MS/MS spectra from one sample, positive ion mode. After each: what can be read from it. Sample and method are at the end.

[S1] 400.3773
• productMz=163.018; i=334
• productMz=184.074; i=450
• productMz=311.232; i=428
• productMz=311.293; i=9999; ann=C20H39O2+ loss of C4H11NO
• productMz=312.296; i=2060
• productMz=313.301; i=389
• productMz=337.205; i=1546
• productMz=338.211; i=393
• productMz=339.216; i=490
• productMz=400.377; i=472; ann=C24H50NO3+ precursor
Annotation?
Composition C24H50NO3+; not identified further. A better scan would help confirm this. (p = 0.96). Elutes at 7.4 min.

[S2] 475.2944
• productMz=133.105; i=359
• productMz=175.017; i=351
• productMz=251.045; i=9999; ann=C12H12O4P+
• productMz=252.045; i=1009
• productMz=269.055; i=399
• productMz=307.108; i=9486; ann=C16H20O4P+ loss of C12H24
• productMz=308.111; i=1279
• productMz=309.119; i=478
• productMz=334.984; i=375
• productMz=363.169; i=7514; ann=C20H28O4P+ loss of C8H16
• productMz=364.138; i=586
• productMz=364.172; i=1152
• productMz=419.239; i=327
Annotation?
[M+H]+ of C28H43O4P; best candidate, uncertain: bis(2,4-ditert-butylphenyl) hydrogen phosphate, CC(C)(C)c1ccc(OP(=O)(O)Oc2ccc(C(C)(C)C)cc2C(C)(C)C)c(C(C)(C)C)c1. (p = 0.57). Elutes at 7.9 min.
Candidates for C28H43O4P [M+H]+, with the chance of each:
- bis(2,4-ditert-butylphenyl) hydrogen phosphate, CC(C)(C)c1ccc(OP(=O)(O)Oc2ccc(C(C)(C)C)cc2C(C)(C)C)c(C(C)(C)C)c1, p=0.57
- something else, p=0.43

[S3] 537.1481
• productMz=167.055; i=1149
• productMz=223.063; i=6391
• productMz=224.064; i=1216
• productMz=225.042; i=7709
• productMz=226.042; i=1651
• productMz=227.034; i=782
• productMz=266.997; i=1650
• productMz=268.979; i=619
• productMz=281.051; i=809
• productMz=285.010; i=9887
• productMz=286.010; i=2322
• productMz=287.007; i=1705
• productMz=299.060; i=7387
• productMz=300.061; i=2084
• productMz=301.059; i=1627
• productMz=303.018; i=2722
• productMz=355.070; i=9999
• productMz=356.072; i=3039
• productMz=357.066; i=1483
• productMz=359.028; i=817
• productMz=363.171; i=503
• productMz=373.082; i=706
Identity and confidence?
Reads as siloxane background ion. (p = 0.95). Elutes at 8.2 min.

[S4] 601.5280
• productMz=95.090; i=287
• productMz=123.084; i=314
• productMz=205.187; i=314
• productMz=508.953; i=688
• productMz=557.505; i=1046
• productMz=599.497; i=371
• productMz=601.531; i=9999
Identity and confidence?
Tentative composition C36H70N2NaO3+. Another ion of the same compound would help confirm this. Elutes at 9.9 min.

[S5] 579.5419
• productMz=149.027; i=855
• productMz=279.280; i=761; ann=C18H35N2+
• productMz=280.260; i=2323; ann=C18H34NO+
• productMz=281.295; i=1010; ann=C18H37N2+
• productMz=282.277; i=5375; ann=C18H36NO+
• productMz=283.283; i=1165
• productMz=295.276; i=1306; ann=C18H35N2O+
• productMz=296.258; i=9276; ann=C18H34NO2+
• productMz=297.263; i=2715
• productMz=299.306; i=2995; ann=C18H39N2O+
• productMz=308.299; i=1232
• productMz=309.328; i=1723; ann=C20H41N2+
• productMz=310.311; i=9999; ann=C20H40NO+
• productMz=311.315; i=2524
• productMz=313.284; i=2363; ann=C18H37N2O2+
• productMz=314.288; i=788
• productMz=323.303; i=1804; ann=C20H39N2O+
• productMz=324.287; i=4775; ann=C20H38NO2+
• productMz=325.281; i=593; ann=C19H37N2O2+
• productMz=327.334; i=1185; ann=C20H43N2O+
• productMz=341.314; i=2464; ann=C20H41N2O2+
• productMz=579.543; i=626; ann=C36H71N2O3+ precursor
Best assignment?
C36H71N2O3+; most likely C36H70N2O3 as [M+H]+. No structure assigned. (p = 0.80). Elutes at 9.9 min.
Candidates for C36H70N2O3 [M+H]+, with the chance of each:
- CCCCCCCCCCCCCCCC(=O)NCCN(C(C)=O)C(=O)CCCCCCCCCCCCCCC (in silico), p=0.13
- CCCCCCCCCCCCCCCC(=O)N(CCNC(C)=O)C(=O)CCCCCCCCCCCCCCC (in silico), p=0.03
- something else, p=0.84

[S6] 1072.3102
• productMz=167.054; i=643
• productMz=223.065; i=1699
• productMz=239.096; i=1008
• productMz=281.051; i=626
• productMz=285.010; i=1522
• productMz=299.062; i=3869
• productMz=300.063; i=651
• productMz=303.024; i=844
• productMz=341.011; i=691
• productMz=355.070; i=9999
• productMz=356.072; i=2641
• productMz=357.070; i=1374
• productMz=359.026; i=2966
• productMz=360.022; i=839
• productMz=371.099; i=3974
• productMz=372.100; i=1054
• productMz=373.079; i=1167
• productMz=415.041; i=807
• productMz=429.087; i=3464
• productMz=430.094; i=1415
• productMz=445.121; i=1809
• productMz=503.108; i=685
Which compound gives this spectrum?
Reads as siloxane background ion. (p = 0.95). Elutes at 10.1 min.

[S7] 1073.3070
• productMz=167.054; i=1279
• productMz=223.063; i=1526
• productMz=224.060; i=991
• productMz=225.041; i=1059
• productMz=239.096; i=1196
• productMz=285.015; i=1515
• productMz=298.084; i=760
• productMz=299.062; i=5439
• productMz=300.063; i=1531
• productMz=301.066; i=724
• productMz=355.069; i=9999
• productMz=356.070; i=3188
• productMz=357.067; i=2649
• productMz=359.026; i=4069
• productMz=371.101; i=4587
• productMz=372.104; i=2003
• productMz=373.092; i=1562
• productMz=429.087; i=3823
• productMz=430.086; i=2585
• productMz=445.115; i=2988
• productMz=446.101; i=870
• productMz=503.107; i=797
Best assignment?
Reads as siloxane background ion. (p = 0.95). Elutes at 10.1 min.

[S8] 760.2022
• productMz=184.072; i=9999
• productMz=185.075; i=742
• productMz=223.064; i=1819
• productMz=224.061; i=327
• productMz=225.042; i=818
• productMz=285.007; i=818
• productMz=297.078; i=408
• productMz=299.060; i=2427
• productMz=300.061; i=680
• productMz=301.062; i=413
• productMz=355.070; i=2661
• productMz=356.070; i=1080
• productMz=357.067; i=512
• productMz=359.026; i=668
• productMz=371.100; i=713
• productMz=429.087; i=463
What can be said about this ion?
Reads as siloxane background ion. (p = 0.95). Elutes at 10.3 min.

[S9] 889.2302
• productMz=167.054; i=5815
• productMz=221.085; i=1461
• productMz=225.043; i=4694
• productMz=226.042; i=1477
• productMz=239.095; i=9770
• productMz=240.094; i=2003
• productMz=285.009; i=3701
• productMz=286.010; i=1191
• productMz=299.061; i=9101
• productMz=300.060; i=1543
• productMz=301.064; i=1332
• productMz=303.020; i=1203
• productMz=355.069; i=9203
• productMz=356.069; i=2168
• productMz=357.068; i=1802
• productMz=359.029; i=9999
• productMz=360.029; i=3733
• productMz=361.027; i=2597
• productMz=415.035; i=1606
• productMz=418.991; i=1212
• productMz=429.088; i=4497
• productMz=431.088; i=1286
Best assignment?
Reads as siloxane background ion. (p = 0.95). Elutes at 10.4 min.

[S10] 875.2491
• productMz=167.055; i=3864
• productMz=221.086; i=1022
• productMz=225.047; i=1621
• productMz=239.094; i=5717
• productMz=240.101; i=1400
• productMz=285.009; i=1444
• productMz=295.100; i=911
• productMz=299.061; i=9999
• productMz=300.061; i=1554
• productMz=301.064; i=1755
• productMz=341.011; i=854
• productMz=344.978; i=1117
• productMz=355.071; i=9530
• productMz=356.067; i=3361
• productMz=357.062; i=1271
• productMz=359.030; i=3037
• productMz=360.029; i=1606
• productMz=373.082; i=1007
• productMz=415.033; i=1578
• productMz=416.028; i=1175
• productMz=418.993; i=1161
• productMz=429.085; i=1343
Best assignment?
Reads as siloxane background ion. (p = 0.95). Elutes at 10.5 min.

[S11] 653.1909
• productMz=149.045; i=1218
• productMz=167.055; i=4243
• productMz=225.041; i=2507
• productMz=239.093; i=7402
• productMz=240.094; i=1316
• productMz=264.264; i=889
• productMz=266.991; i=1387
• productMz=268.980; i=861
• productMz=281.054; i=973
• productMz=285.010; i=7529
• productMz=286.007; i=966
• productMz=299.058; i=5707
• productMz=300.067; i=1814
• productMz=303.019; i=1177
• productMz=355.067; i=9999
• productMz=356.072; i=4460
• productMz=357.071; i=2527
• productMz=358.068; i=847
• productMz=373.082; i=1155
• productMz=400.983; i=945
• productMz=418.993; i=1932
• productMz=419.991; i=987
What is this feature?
Reads as siloxane background ion. (p = 0.95). Elutes at 10.6 min.

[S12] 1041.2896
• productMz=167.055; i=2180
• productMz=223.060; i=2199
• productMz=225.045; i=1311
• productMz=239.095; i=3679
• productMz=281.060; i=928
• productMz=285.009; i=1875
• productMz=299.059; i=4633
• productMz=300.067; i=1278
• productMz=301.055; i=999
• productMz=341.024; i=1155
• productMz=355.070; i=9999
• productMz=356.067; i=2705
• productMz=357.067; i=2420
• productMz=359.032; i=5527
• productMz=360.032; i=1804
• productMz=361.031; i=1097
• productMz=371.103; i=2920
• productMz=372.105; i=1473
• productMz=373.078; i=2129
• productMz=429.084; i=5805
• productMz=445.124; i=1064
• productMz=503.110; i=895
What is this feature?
Reads as siloxane background ion. (p = 0.95). Elutes at 10.8 min.

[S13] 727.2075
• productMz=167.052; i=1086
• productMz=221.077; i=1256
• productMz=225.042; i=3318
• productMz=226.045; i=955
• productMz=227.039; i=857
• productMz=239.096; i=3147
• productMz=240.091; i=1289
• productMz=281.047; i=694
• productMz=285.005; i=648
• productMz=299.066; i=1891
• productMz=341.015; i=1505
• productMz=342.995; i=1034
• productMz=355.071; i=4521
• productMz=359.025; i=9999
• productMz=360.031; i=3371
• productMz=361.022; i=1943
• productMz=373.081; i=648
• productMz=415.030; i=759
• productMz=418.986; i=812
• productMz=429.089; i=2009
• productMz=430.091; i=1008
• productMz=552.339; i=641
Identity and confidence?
Reads as siloxane background ion. (p = 0.95). Elutes at 11.0 min.

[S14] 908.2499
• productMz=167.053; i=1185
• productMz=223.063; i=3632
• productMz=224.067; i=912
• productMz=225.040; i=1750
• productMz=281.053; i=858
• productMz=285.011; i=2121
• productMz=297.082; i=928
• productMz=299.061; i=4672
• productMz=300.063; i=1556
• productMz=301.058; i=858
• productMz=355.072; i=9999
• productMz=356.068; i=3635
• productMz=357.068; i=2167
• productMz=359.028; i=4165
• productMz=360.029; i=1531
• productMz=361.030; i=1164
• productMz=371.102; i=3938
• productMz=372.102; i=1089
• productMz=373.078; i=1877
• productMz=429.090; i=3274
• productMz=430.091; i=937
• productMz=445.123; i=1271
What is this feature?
Reads as siloxane background ion. (p = 0.95). Elutes at 11.1 min.

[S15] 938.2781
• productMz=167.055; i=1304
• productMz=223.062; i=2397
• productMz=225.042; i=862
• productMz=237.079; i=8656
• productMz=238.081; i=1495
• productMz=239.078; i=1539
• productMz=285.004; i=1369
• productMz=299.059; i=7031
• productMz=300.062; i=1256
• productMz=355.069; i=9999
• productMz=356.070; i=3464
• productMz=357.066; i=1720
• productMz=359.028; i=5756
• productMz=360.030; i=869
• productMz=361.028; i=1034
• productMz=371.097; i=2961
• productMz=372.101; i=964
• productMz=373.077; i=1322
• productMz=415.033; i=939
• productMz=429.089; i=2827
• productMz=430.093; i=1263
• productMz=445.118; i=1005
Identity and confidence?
Reads as siloxane background ion. (p = 0.95). Elutes at 11.1 min.

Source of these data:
Mass spectrometer: maXis
Run type: blank
Project: S aureus infection biomarkers
